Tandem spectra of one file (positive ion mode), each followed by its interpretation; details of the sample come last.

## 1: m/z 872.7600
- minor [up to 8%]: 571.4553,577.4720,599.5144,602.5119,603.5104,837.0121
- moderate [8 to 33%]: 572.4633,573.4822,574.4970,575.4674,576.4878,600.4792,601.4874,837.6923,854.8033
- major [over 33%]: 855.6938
Composition C55H100NO6+; not identified further. The selected precursor is its M+2 isotope peak. Elutes at 26.7 min.

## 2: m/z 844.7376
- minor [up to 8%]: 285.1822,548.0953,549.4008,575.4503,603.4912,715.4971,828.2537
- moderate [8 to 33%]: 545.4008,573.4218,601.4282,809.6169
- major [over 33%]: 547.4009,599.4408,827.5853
Composition C53H98NO6+; not identified further. This scan alone may not settle the call. Much of the strong signal is not assigned to this ion. Elutes at 26.6 min.

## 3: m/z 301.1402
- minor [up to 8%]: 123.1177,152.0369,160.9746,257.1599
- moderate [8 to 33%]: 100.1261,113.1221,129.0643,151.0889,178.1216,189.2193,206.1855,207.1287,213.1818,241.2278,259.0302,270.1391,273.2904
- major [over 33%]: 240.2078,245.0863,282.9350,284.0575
Tentative composition C16H22NaO4+. This scan alone may not settle the call. Elutes at 26.4 min.

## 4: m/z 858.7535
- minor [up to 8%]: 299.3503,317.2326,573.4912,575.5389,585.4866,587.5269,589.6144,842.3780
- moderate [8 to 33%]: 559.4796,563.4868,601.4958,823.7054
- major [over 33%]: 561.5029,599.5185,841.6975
Tentative composition C54H100NO6+. Much of the strong signal is not assigned to this ion. Elutes at 27.0 min.

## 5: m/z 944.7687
- minor [up to 8%]: 293.2274,311.2298,337.2482,339.2816,597.5159,600.1972,601.4597 [C41H61O3+],625.5071,909.6776,927.0543
- moderate [8 to 33%]: 623.4549,645.4698,647.4772,649.4788
- major [over 33%]: 599.4828 [C42H63O2+],927.7238
Tentative composition C61H102NO6+. Elutes at 26.4 min.

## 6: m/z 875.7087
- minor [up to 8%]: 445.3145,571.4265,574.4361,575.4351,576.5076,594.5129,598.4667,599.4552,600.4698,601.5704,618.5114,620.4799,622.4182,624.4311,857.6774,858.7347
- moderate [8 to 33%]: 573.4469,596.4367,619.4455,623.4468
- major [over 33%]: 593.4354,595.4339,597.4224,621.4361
Composition C55H96NaO6+; not identified further. This scan alone may not settle the call. Elutes at 26.7 min.

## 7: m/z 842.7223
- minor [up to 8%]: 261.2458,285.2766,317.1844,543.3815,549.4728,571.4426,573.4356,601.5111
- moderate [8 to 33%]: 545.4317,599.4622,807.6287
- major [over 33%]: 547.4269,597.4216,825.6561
Tentative composition C53H96NO6+. Much of the strong signal is not assigned to this ion. Elutes at 26.2 min.

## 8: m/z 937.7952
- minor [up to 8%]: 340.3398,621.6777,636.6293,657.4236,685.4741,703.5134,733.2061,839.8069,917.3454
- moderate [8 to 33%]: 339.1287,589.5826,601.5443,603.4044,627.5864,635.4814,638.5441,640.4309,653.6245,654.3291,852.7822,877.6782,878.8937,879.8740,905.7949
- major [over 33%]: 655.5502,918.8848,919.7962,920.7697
Tentative composition C59H105N2O6+. Another ion of the same compound would help confirm this. Elutes at 26.8 min.

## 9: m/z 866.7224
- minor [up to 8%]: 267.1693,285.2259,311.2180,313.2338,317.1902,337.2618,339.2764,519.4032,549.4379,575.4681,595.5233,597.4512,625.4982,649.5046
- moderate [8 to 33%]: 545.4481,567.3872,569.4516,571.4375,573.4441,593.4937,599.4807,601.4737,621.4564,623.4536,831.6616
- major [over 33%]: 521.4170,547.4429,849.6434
Tentative composition C55H96NO6+. Elutes at 26.1 min.

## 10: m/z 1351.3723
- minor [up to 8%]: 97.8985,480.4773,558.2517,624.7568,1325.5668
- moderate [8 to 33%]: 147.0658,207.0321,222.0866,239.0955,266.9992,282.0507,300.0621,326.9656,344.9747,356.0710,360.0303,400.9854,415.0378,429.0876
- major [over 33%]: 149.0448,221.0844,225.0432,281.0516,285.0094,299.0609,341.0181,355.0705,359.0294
Small ions: 149.0448 C5H9O5+. Elutes at 26.3 min.

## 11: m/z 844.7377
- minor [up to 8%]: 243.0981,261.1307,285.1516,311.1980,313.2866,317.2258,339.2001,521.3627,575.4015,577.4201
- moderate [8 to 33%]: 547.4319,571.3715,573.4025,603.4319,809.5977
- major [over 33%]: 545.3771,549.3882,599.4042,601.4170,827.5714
Composition C53H98NO6+; not identified further. This scan alone may not settle the call. Much of the strong signal is not assigned to this ion. Elutes at 26.8 min.

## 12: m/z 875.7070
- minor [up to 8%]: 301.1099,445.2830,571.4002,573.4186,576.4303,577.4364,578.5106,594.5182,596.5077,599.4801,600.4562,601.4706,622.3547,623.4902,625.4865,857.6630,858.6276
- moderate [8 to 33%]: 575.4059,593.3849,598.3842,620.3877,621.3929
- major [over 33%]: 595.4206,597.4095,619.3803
Composition C55H96NaO6+; not identified further. This scan alone may not settle the call. Elutes at 26.9 min.

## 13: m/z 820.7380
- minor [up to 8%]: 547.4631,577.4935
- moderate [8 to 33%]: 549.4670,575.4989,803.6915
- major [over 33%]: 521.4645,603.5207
Tentative composition C51H98NO6+. This scan alone may not settle the call. Elutes at 27.0 min.

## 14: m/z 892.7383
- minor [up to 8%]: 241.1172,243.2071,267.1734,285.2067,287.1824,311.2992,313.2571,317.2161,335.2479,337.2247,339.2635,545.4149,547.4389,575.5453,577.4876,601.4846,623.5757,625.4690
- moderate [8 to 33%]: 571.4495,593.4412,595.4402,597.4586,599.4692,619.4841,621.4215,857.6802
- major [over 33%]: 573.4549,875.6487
Tentative composition C57H98NO6+. This scan alone may not settle the call. Elutes at 26.2 min.

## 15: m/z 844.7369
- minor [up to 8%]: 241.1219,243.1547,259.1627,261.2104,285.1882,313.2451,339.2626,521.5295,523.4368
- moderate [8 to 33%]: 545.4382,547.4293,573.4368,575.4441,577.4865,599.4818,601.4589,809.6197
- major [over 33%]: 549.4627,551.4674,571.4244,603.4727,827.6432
Tentative composition C53H98NO6+. Much of the strong signal is not assigned to this ion. Elutes at 26.9 min.

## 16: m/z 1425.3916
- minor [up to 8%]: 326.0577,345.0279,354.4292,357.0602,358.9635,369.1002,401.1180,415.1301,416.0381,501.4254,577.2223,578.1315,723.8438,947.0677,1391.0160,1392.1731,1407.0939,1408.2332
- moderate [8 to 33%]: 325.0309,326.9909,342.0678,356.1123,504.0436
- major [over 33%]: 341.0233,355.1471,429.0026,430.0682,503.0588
Likely siloxane background ion. This scan alone may not settle the call. (p = 0.93). Elutes at 26.6 min.

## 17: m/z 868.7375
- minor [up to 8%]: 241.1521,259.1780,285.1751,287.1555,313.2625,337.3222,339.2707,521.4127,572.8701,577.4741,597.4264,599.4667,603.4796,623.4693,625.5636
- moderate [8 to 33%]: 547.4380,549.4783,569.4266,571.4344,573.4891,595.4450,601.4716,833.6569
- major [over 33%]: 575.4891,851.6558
Tentative composition C55H98NO6+. Elutes at 26.5 min.

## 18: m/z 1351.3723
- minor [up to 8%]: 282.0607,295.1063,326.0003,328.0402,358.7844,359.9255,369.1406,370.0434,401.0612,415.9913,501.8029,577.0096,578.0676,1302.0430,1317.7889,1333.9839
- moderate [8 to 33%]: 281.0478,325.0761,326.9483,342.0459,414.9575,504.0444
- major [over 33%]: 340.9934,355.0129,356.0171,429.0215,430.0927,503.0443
Likely siloxane background ion. This scan alone may not settle the call. (p = 0.93). Elutes at 26.3 min.

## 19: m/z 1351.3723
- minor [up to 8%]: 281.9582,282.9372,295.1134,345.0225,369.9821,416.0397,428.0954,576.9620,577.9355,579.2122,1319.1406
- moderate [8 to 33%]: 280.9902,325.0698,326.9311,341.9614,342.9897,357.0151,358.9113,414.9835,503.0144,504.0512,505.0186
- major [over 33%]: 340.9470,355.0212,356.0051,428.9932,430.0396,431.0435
Likely siloxane background ion. This scan alone may not settle the call. (p = 0.93). Elutes at 26.3 min.

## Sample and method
Species: Homo sapiens
Acquired on: LTQ Velos ETD
Method: LC-MS/MS lipidomics, positive mode
Material: blood plasma
Clinical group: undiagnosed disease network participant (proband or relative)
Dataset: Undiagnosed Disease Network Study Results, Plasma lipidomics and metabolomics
